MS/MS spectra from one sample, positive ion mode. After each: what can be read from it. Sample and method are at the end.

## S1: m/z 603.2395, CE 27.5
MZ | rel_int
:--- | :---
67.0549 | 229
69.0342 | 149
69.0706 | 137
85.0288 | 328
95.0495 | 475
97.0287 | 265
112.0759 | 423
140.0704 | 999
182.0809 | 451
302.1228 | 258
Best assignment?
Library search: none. Ranked ion formulas (unconfirmed): C26H39N2O14+ 0.68. If C26H39N2O14+: fragment formulas: 302.1228 C13H20NO7+, 182.0809 C9H12NO3+, 140.0704 C7H10NO2+, 112.0759 C6H10NO+, 97.0287 C5H5O2+, 95.0495 C6H7O+, 85.0288 C4H5O2+, 69.0706 C5H9+, 69.0342 C4H5O+, 67.0549 C5H7+.

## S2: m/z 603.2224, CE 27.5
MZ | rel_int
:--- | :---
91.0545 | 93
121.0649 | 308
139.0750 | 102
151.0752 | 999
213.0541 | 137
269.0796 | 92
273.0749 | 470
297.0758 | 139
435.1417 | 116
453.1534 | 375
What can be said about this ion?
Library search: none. Ranked ion formulas (unconfirmed): C27H40O13P+ 0.18. By mass alone: 121.0649 C8H9O+, 91.0545 C7H7+.

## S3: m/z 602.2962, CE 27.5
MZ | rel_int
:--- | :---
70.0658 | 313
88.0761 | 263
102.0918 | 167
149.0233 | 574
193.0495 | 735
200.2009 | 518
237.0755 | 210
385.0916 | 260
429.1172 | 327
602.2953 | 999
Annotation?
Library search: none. Ranked ion formulas (unconfirmed): C32H44NO10+ 0.64. If C32H44NO10+: assigned ions: 429.1172 C22H21O9+, 385.0916 C20H17O8+, 237.0755 C12H13O5+, 200.2009 C12H26NO+, 193.0495 C10H9O4+, 149.0233 C8H5O3+.

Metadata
Organism listed for the study: Cercis glabra
Mass spectrometer: Q Exactive
Project: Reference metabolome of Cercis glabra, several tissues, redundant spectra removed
